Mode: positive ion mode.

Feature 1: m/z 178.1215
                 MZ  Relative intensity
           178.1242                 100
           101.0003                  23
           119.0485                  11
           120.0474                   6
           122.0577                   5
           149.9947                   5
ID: Precursor loses C4H8 to 122.0577, C3H9N to 119.0485. Retention 4.8 min.

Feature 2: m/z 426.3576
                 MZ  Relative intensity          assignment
           426.3567                 100 C25H48NO4+ (precursor)
            85.0282                  24           C4H5O2+
           367.2849                   4
           144.1005                   2         C7H14NO2+
           247.2393                   1
            86.0313                   1
            97.0995                   1
           265.2542                   1
           255.1601                   1
           297.2053                   1
           368.2970                   1
            83.0878                   1
           121.1047                   1
           125.0960                   1
ID: Composition C25H48NO4+; not identified further. This scan alone may not settle the call. (p = 0.98). Retention 5.1 min.

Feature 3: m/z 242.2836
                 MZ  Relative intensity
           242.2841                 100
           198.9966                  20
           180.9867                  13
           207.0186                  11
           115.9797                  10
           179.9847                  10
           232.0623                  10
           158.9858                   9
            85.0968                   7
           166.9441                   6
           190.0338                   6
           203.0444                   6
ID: Ion formula probably C16H36N+. Retention 4.8 min.

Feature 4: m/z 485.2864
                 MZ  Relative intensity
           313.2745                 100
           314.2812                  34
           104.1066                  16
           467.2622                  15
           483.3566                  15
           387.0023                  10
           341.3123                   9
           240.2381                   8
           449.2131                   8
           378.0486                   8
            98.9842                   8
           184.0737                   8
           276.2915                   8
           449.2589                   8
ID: Composition C22H46O9P+; not identified further. Retention 5.0 min.

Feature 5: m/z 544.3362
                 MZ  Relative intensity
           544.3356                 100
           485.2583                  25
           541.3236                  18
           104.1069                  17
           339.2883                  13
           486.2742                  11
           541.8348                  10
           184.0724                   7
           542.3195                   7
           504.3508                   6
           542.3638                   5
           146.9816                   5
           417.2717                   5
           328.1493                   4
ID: Composition C26H52NNaO7P+; not identified further. Retention 4.7 min.

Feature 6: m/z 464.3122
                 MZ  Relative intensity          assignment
           464.3106                 100 C23H47NO6P+ (precursor)
           292.2990                  30 C20H38N+ loss of C3H9O6P
           310.3104                  11 C20H40NO+ loss of C3H7O5P
           293.3034                   8
           155.0093                   5          C3H8O5P+
           446.3014                   5 C23H45NO5P+ loss of H2O
           390.2769                   3 C20H41NO4P+ loss of C3H6O2
           327.2904                   2
           173.0160                   2
           182.1861                   2
           433.2679                   2 C22H42O6P+ loss of CH5N
           321.2189                   2 C16H34O4P+ loss of C7H13NO2
           343.1977                   2
            97.1031                   2
ID: Likely formula C23H46NO6P ([M+H]+, ion C23H47NO6P+). (p = 0.91). Retention 4.9 min.

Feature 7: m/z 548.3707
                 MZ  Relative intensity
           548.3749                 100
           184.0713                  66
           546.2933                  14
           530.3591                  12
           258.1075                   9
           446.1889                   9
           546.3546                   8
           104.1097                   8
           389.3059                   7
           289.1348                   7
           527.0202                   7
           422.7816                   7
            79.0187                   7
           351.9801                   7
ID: Precursor loses H2O to 530.3591. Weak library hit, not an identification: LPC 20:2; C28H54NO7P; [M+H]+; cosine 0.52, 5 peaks. Retention 5.0 min.

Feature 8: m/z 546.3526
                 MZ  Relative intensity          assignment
           546.3527                 100 C26H54NNaO7P+ (precursor)
           487.2789                  66 C23H45NaO7P+ loss of C3H9N
           104.1064                  39          C5H14NO+
           543.3463                  19
           184.0716                  16
           543.8450                  15
           488.2849                  14
           341.3028                  14         C21H41O3+
           461.2635                  13 C21H43NaO7P+ loss of C5H11N
           477.2298                  12
           524.3658                  10
           146.9814                   9        C2H5NaO4P+
           544.3466                   8
           495.2408                   5
ID: Probably LPC 18:0, C26H54NO7P, as [M+Na]+. (p = 0.83). Retention 5.4 min.

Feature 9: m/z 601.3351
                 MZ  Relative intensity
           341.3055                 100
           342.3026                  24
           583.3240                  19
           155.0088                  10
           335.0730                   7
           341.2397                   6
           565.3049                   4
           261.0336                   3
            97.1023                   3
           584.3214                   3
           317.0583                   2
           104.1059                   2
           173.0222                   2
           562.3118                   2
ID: Composition C27H54O12P+; not identified further. This scan alone may not settle the call. Retention 5.5 min.

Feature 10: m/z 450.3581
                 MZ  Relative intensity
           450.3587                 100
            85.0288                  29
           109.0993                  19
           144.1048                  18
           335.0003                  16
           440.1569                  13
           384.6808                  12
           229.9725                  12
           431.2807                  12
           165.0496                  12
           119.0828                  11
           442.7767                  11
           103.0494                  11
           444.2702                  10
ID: Ion formula probably C27H48NO4+. Much of the strong signal is not assigned to this ion. Retention 4.9 min.

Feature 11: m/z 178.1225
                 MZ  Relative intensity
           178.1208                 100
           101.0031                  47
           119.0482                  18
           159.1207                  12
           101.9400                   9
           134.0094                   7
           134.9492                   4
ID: Ion formula probably C11H16NO+. Retention 4.8 min.

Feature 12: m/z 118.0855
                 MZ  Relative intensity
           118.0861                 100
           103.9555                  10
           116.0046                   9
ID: Ion formula probably C5H12NO2+. This scan alone may not settle the call. Retention 5.4 min.

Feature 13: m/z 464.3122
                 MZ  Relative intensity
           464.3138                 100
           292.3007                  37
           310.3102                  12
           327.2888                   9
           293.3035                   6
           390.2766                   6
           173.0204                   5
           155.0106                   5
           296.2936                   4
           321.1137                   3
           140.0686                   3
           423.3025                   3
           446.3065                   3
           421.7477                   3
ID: Composition C23H47NO6P+; not identified further. Retention 4.9 min.

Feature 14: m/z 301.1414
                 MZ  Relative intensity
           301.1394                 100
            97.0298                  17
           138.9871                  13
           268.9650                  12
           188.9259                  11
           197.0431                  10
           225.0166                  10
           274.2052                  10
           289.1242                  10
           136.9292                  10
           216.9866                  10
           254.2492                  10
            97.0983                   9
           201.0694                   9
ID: Ion formula probably C16H22NaO4+. This ion alone may not settle the call. Retention 5.1 min.

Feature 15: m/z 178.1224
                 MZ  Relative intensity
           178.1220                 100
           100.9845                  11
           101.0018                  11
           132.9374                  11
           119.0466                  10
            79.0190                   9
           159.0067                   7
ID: Ion formula probably C11H16NO+. Retention 4.8 min.

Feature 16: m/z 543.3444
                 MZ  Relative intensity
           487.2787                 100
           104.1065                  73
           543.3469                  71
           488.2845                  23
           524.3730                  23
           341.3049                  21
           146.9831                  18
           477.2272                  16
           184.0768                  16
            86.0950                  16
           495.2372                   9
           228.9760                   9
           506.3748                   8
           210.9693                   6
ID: Precursor loses C4H8 to 487.2787. Low-mass fragments fit 104.1065 C5H14NO+. Retention 5.4 min.

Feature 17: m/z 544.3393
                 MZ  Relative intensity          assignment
           544.3379                 100
           485.2635                  60 C23H43NaO7P+ loss of C3H9N
           104.1068                  32          C5H14NO+
           541.8347                  16
           486.2766                  14
           541.3269                  11
           155.0093                  11
           146.9818                  10        C2H5NaO4P+
           339.2812                   7
            86.0968                   6           C5H12N+
           437.2722                   5
           184.0733                   5
           507.4969                   4
           542.3032                   4
ID: Tentatively the lipid LPC 18:1 (C26H52NO7P, [M+Na]+). This scan alone may not settle the call. (p = 0.68). Retention 4.7 min.

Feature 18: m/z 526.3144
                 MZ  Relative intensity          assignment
           341.3049                 100 C21H41O3+ loss of C3H8NO6P
           342.3064                  19
           526.3110                  12 C24H49NO9P+ (precursor)
           184.0705                   6
           260.0538                   4
           285.2789                   4
            85.1009                   3
           343.3045                   3
           123.1196                   2
           524.2656                   2
           339.2884                   2
           267.2610                   2
            95.0841                   2
           185.9964                   2
ID: Composition C24H49NO9P+; not identified further. Likely class: Glycerophospholipids. This scan alone may not settle the call. (p = 0.98). Retention 5.2 min.

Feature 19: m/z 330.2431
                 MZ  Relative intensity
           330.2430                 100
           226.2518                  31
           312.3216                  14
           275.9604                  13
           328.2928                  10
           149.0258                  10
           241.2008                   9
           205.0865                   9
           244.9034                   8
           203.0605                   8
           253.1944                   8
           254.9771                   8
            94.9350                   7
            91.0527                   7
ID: Ion formula probably C21H32NO2+. Retention 5.0 min.

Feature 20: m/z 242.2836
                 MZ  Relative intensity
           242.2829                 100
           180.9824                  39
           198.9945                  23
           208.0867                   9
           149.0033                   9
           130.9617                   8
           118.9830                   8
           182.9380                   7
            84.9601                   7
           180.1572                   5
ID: Ion formula probably C16H36N+. Retention 4.8 min.

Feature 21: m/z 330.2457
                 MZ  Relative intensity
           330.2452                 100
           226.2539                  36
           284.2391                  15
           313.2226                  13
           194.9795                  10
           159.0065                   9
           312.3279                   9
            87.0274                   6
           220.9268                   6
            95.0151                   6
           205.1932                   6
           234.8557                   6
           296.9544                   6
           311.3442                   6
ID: Ion formula probably C18H36NO2S+. This scan alone may not settle the call. Retention 5.1 min.

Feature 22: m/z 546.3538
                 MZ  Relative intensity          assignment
           546.3521                 100 C26H54NNaO7P+ (precursor)
           146.9816                  48        C2H5NaO4P+
           341.3056                  46
           487.2751                  39 C23H45NaO7P+ loss of C3H9N
           488.2762                  11
           543.8453                  10
           543.3309                   9
           164.9908                   9        C2H7NaO5P+
           461.2560                   9
           240.0994                   7
            86.0937                   6
           343.3050                   5
           342.2835                   5
           447.3080                   5
ID: Tentatively the lipid LPC 18:0 (C26H54NO7P, [M+Na]+). (p = 0.56). Retention 5.3 min.

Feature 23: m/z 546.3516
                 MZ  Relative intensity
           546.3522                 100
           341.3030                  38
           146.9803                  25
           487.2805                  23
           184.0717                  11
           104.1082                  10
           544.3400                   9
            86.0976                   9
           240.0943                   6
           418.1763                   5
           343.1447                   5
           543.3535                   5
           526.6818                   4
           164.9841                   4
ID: Tentatively the lipid LPC 18:0 or its isomer PC O-18:0 (C26H54NO7P, [M+Na]+). Retention 5.3 min.

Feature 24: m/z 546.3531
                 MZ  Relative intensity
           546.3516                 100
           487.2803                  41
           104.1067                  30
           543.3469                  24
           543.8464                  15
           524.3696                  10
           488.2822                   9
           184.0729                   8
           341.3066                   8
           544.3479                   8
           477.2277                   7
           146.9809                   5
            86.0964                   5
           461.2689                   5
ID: Composition C26H54NNaO7P+; not identified further. Retention 5.4 min.

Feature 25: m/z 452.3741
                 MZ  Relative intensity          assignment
           452.3736                 100 C27H50NO4+ (precursor)
            85.0279                  20           C4H5O2+
            97.1004                   6            C7H13+
           406.9236                   4
           354.3177                   3
           144.1060                   2
           203.0069                   2
           225.1111                   2         C12H17O4+
           391.2176                   2
           396.2638                   2
            86.0318                   2
           157.0485                   2           C7H9O4+
           216.9746                   2
           349.2406                   2
ID: Ion formula probably C27H50NO4+. (p = 0.57). Retention 5.5 min.

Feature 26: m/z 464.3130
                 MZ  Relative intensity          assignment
           464.3105                 100 C23H47NO6P+ (precursor)
           292.2984                  39 C20H38N+ loss of C3H9O6P
           293.3058                  17
           310.3112                  16
           446.3026                   6 C23H45NO5P+ loss of H2O
           173.0182                   5
           390.2769                   5 C20H41NO4P+ loss of C3H6O2
           198.0499                   3
           311.3102                   3
           448.3123                   3
           198.9690                   3
           447.3049                   3
           269.0601                   2
           423.2898                   2
ID: Tentatively the lipid LPE O-18:2 (C23H46NO6P, [M+H]+). (p = 0.58). Retention 4.9 min.

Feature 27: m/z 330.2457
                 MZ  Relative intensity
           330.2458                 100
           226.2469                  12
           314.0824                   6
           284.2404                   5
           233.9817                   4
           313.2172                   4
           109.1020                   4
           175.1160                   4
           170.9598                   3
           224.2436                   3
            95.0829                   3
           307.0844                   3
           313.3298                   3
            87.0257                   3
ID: Ion formula probably C18H36NO2S+. This scan alone may not settle the call. Retention 5.1 min.

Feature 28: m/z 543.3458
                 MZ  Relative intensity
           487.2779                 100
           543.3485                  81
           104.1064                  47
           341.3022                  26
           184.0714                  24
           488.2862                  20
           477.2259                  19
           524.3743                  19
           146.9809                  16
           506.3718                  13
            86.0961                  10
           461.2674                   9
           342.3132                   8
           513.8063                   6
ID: Low-mass fragments fit 104.1064 C5H14NO+, 86.0961 C5H12N+. Retention 5.5 min.

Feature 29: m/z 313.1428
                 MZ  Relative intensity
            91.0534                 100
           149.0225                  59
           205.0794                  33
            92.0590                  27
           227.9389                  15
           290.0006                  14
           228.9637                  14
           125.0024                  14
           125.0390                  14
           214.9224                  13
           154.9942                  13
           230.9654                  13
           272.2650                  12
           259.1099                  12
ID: Tentatively Benzyl butyl phthalate, CCCCOC(=O)c1ccccc1C(=O)OCc1ccccc1 or a related isomer (C19H20O4, [M+H]+). Much of the strong signal is not assigned to this ion. Retention 5.0 min.

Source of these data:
Species: Mus musculus
Mass spectrometer: maXis
Dataset: CalTech murine model autism study
